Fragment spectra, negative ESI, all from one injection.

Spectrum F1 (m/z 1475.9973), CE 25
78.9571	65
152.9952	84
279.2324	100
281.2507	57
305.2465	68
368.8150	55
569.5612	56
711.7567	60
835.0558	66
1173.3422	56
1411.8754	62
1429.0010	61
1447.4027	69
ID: A weak lead: CL 74:8, C83H146O17P2, [M-H]-. Much of the strong signal is not assigned to this ion. Retention 922 s.

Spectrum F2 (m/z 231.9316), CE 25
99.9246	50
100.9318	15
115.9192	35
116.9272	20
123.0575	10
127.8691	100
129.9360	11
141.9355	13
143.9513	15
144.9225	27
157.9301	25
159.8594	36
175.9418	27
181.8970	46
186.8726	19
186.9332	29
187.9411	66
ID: Reads as inorganic or metal-containing ion. (p = 0.80). Retention 923 s.

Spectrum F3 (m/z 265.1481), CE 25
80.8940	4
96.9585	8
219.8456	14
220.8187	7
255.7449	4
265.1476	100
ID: Reads as inorganic or metal-containing ion. This scan alone may not settle the call. (p = 0.78). Retention 923 s.

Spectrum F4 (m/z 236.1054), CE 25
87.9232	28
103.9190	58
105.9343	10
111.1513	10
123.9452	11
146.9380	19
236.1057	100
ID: Reads as inorganic or metal-containing ion. (p = 0.80) The spectrum may be mixed. Retention 923 s.

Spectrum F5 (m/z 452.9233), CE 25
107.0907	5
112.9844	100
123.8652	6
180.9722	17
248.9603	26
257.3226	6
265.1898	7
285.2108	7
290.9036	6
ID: Reads as inorganic or metal-containing ion. (p = 0.80). Retention 923 s.

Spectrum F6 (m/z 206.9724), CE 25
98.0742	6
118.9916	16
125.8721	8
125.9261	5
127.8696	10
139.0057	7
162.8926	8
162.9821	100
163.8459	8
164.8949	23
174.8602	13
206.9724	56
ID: Reads as inorganic or metal-containing ion. (p = 0.80). Retention 924 s.

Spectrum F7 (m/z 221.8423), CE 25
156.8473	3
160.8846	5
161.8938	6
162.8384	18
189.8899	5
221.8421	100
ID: Reads as inorganic or metal-containing ion. (p = 0.80). Retention 924 s.

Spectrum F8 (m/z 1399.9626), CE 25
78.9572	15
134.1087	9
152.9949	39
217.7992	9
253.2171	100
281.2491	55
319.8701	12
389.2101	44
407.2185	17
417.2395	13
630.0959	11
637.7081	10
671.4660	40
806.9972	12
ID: Tentative composition C77H141O17P2-. This scan alone may not settle the call. (p = 0.69). Retention 924 s.
Fragment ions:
- 152.9949 C3H6O5P-
- 253.2171 C16H29O2-
- 281.2491 C18H33O2-
- 389.2101 C19H34O6P-

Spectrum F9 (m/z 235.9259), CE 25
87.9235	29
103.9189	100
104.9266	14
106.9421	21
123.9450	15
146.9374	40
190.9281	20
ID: Reads as inorganic or metal-containing ion. (p = 0.80). Retention 925 s.

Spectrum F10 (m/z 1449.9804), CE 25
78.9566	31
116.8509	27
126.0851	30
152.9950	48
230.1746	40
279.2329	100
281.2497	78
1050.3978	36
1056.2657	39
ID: A weak lead: CL 72:7, C81H144O17P2, [M-H]-. Retention 926 s.

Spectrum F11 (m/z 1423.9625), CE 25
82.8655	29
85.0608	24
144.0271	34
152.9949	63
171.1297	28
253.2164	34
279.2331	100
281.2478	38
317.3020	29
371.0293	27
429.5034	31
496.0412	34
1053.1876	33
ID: Tentative composition C79H141O17P2-. This scan alone may not settle the call. (p = 0.74). Retention 926 s.
Fragment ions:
- 152.9949 C3H6O5P-
- 253.2164 C16H29O2-
- 279.2331 C18H31O2-
- 281.2478 C18H33O2-
- 371.0293 C11H17O10P2-

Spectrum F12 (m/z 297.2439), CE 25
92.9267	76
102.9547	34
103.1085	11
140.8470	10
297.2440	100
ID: Tentative composition C18H33O3-. The spectrum may be mixed. Retention 926 s.

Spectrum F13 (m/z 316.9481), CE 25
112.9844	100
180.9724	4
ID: Reads as inorganic or metal-containing ion. (p = 0.65). Retention 927 s.

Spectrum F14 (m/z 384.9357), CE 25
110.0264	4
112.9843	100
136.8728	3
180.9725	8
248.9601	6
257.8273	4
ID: Probably not a sample metabolite as such: salt cluster ion, C6O6F9Na2-. (p = 0.96). Retention 927 s.

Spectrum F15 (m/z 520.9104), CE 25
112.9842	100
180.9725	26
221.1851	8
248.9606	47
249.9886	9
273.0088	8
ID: Reads as inorganic or metal-containing ion. (p = 0.80). Retention 927 s.

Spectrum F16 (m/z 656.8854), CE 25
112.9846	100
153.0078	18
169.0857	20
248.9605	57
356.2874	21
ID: Reads as inorganic or metal-containing ion. This scan alone may not settle the call. (p = 0.78). Retention 927 s.

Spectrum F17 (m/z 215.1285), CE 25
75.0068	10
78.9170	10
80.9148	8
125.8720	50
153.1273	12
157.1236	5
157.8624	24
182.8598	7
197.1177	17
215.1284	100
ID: Tentative composition C11H19O4-. The call may need more than this one scan. Retention 928 s.

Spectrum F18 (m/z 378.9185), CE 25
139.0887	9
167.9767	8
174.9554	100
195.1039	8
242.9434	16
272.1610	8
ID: Reads as inorganic or metal-containing ion. (p = 0.65). Retention 928 s.

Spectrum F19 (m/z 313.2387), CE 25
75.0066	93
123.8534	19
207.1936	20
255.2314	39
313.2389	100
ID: Tentative composition C18H33O4-. This scan alone may not settle the call. Retention 928 s.

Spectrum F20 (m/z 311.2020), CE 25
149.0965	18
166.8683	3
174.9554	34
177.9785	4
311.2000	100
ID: Tentative composition C21H27O2-. This scan alone may not settle the call. Retention 929 s.

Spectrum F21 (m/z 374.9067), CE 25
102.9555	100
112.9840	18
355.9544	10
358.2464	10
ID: Reads as inorganic or metal-containing ion. (p = 0.65). Retention 929 s.

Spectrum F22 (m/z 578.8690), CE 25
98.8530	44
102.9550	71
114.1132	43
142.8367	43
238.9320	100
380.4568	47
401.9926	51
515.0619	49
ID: Probably not a sample metabolite as such: salt cluster ion, C8H8O16ClNa8-. This scan alone may not settle the call. (p = 0.72). Retention 929 s.

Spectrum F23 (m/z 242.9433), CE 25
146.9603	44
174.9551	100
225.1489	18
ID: Reads as inorganic or metal-containing ion. This scan alone may not settle the call. (p = 0.78) The spectrum may be mixed. Retention 929 s.

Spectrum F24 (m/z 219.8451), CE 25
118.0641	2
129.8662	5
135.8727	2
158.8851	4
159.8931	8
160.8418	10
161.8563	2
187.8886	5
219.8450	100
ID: Reads as inorganic or metal-containing ion. (p = 0.80). Retention 930 s.

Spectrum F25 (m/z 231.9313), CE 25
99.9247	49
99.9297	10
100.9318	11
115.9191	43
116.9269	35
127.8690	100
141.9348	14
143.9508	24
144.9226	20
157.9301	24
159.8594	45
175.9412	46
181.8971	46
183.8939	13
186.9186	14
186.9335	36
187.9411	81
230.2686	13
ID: Reads as inorganic or metal-containing ion. (p = 0.80). Retention 930 s.

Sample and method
Species: Homo sapiens
Acquired on: Thermo Q Exactive Orbitrap
Medium: DMEM with 10% fetal bovine serum
Material: renal cancer cells
Extract: methanol-chloroform lipid extraction
Genotype: STBD1 knockdown (shSTBD1)
Strain: RCC4
Method: negative ion mode
Dataset: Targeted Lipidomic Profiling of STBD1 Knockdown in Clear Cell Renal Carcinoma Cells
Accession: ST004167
